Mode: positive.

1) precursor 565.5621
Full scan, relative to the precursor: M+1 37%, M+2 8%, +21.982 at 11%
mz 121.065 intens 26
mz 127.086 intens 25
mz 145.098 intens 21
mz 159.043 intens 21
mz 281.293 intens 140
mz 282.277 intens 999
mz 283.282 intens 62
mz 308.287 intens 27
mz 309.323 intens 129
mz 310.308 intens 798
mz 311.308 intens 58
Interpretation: [M+H]+ of C36H72N2O2; probably N-[2-(hexadecanoylamino)ethyl]octadecanamide, CCCCCCCCCCCCCCCCCC(=O)NCCNC(=O)CCCCCCCCCCCCCCC or a near isomer. Elutes at 21.9 min. CE 43.
Structure candidates for C36H72N2O2 [M+H]+, most likely first: N-[2-(hexadecanoylamino)ethyl]octadecanamide, CCCCCCCCCCCCCCCCCC(=O)NCCNC(=O)CCCCCCCCCCCCCCC, p=0.72; other, p=0.28
Assigned peaks: 281.293: C18H37N2+; 282.277: C18H36NO+; 309.323: C20H41N2+; 310.308: C20H40NO+

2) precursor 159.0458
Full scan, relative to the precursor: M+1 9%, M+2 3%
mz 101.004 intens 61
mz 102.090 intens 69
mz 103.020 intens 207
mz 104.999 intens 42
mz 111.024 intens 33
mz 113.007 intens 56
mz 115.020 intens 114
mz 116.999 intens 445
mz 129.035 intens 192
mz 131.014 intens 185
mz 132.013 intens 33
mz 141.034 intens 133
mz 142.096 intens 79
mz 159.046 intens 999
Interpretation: Neutral losses: C2H4 to 131.014, CH2O to 129.035, C3H6 to 116.999. Elutes at 22.0 min. CE 10.

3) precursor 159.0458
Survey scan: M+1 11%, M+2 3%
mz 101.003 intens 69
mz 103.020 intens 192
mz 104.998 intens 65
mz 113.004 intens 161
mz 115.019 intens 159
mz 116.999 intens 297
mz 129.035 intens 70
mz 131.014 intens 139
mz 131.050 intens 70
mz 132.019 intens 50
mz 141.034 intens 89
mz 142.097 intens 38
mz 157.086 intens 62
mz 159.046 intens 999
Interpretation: Formula candidates: C7H11O2S+, score 0.28. Neutral losses: C2H4 to 131.014, CH2O to 129.035, C3H6 to 116.999, C2H6O to 113.004. Elutes at 21.9 min. CE 10.

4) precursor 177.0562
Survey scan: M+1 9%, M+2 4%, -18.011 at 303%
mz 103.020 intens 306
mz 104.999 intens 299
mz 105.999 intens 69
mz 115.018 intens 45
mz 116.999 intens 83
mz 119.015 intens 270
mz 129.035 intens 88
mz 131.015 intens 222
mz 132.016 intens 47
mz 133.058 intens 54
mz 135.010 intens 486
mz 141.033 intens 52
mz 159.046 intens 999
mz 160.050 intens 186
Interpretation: Probably not a sample metabolite as such: aluminium adduct ion, AlC5H12NO4+. Elutes at 21.9 min. CE 11.7.

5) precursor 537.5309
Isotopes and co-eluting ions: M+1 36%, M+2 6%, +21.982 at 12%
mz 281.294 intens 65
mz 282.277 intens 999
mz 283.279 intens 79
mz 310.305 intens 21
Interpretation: Tentatively N-[2-(hexadecanoylamino)ethyl]hexadecanamide, CCCCCCCCCCCCCCCC(=O)NCCNC(=O)CCCCCCCCCCCCCCC or a related isomer (C34H68N2O2, [M+H]+). Elutes at 21.9 min. CE 41.
Structure candidates for C34H68N2O2 [M+H]+, most likely first: N-[2-(hexadecanoylamino)ethyl]hexadecanamide, CCCCCCCCCCCCCCCC(=O)NCCNC(=O)CCCCCCCCCCCCCCC, p=0.67; other, p=0.33
Assigned peaks: 282.277: C18H36NO+

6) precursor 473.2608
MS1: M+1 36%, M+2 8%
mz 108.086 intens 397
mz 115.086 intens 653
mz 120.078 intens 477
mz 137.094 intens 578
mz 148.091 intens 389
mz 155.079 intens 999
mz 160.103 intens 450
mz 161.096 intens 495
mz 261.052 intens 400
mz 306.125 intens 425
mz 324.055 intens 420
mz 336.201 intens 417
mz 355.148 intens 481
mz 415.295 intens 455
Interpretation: Fragments with one fitting formula: 115.086 C5H11N2O+. Elutes at 22.0 min. CE 35.4.

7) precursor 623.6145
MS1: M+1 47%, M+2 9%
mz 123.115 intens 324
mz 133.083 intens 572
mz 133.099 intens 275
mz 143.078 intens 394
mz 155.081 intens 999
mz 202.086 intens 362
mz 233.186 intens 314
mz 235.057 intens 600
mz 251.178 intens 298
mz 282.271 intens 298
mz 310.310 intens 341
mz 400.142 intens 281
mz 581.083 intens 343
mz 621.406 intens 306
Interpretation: Fragments with one fitting formula: 155.081 C7H11N2O2+, 123.115 C9H15+. Elutes at 21.8 min. CE 47.

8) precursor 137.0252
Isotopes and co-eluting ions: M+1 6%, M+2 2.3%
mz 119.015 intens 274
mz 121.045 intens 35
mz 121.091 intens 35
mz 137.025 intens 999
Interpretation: Tentative composition C4H9O3S+. Elutes at 22.0 min. CE 8.5.
Assigned peaks: 119.015: C4H7O2S+ loss of H2O; 137.025: C4H9O3S+ precursor

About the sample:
Sample origin: Homo sapiens
Instrument: Agilent 6550 QTOF
Method: HILIC positive mode
Material: follicular fluid
Sample: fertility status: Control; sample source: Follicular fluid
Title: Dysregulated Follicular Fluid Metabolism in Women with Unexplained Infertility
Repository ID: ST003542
